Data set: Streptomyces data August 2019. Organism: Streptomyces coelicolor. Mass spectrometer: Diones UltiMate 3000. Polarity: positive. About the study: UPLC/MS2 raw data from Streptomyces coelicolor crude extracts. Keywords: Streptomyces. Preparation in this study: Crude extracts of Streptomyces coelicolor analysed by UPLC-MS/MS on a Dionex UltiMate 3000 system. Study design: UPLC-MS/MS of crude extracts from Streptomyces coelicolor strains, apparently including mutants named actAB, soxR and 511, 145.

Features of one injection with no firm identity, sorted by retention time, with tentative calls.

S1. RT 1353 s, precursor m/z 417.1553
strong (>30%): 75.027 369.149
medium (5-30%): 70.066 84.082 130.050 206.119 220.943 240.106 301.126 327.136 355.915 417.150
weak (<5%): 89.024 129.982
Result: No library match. Formula: undetermined. Fragments with one fitting formula: 84.082 C5H10N+, 70.066 C4H8N+.

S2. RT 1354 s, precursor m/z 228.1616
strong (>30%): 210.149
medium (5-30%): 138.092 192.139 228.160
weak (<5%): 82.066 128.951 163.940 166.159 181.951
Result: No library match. Formula: undetermined.

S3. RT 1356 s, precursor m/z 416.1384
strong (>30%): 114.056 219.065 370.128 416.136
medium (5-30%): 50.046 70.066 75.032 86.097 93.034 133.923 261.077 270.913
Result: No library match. Formula: undetermined. Fragments with one fitting formula: 86.097 C5H12N+, 70.066 C4H8N+.

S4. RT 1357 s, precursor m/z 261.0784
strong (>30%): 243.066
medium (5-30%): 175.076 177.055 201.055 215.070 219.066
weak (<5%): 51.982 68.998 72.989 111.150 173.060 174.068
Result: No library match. Formula: undetermined.

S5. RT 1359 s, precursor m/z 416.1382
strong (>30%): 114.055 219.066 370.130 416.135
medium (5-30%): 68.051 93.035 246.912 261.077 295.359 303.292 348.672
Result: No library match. Formula: undetermined. Fragments with one fitting formula: 68.051 C4H6N+.

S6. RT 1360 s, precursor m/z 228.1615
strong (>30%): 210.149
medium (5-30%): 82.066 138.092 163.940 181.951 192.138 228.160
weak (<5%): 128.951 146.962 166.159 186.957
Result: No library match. Formula: undetermined. Fragments with one fitting formula: 82.066 C5H8N+.

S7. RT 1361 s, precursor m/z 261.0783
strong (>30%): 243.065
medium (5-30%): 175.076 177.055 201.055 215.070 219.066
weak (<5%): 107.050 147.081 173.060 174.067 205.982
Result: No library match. Formula: undetermined.

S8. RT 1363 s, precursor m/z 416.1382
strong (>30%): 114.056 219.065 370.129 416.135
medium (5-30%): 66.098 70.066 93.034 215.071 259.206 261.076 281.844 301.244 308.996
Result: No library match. Formula: undetermined. Fragments with one fitting formula: 114.056 C5H8NO2+, 70.066 C4H8N+.

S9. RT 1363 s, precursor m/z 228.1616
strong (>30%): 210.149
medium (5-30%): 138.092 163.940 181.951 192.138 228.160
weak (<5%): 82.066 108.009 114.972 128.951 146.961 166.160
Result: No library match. Formula: undetermined.

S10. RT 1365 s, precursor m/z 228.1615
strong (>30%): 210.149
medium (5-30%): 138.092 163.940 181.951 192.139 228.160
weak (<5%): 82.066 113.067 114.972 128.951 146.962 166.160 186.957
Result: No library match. Formula: undetermined.

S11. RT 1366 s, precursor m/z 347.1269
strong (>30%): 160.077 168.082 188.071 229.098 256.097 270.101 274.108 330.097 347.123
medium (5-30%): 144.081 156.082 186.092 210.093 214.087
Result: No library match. Formula: undetermined.

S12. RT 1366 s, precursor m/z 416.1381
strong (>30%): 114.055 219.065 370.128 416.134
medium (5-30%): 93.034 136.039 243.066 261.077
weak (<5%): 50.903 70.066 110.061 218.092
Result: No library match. Formula: undetermined.

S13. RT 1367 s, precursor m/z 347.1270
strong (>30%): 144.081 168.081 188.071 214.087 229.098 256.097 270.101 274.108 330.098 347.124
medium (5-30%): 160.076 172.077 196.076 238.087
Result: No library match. Formula: undetermined.

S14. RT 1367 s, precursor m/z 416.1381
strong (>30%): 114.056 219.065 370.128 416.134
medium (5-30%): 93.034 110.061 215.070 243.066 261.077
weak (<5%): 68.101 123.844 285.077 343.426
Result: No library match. Formula: undetermined. Fragments with one fitting formula: 114.056 C5H8NO2+.

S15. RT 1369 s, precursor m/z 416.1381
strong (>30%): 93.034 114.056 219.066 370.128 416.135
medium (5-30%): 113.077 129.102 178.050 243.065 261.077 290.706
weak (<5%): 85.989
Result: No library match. Formula: undetermined.

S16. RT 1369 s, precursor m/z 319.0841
strong (>30%): 151.039 259.060
medium (5-30%): 127.040 132.835 267.885 285.894 301.071
Result: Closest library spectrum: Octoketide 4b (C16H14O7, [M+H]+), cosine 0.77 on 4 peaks; too weak to name it. Formula: undetermined.

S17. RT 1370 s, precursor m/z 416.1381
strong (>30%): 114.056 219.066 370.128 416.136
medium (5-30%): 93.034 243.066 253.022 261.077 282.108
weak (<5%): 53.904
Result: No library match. Formula: undetermined.

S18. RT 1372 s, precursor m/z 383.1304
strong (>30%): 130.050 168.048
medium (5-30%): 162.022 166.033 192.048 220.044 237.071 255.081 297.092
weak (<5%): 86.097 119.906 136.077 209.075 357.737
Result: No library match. Formula: undetermined.

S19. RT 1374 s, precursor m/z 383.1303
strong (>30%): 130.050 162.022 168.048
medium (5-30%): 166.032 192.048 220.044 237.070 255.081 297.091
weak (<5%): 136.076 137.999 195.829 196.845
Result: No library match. Formula: undetermined.

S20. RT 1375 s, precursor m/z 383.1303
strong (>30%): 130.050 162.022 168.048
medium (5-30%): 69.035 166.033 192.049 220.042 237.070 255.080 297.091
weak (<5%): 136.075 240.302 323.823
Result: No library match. Formula: undetermined.

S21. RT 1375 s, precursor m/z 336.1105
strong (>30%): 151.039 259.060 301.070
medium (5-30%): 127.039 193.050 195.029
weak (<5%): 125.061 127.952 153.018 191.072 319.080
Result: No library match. Formula: undetermined.

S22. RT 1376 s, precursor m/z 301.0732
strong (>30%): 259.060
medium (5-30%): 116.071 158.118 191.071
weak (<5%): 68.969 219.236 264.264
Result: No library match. Formula: undetermined. Fragments with one fitting formula: 116.071 C5H10NO2+.

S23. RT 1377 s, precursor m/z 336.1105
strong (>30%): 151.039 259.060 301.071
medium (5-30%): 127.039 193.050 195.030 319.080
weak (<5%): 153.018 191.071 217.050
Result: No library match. Formula: undetermined.

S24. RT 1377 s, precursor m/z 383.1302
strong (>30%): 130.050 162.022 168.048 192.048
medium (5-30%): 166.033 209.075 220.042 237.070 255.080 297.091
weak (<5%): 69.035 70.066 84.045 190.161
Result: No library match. Formula: undetermined.

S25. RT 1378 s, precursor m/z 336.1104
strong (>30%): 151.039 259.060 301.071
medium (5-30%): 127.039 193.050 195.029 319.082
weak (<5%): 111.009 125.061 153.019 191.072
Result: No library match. Formula: undetermined.

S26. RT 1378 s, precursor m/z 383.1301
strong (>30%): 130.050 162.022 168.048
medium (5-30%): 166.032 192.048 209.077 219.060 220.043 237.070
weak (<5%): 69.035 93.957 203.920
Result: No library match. Formula: undetermined.

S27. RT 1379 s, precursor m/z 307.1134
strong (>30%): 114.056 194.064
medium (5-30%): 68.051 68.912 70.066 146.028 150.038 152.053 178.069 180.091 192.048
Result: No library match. Formula: undetermined. Fragments with one fitting formula: 70.066 C4H8N+, 68.051 C4H6N+.

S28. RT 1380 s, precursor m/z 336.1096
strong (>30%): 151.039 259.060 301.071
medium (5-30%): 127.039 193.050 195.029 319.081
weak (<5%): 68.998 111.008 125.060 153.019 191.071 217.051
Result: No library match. Formula: undetermined.

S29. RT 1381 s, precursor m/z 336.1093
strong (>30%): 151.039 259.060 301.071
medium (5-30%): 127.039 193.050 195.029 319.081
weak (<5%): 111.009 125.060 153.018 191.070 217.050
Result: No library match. Formula: undetermined.
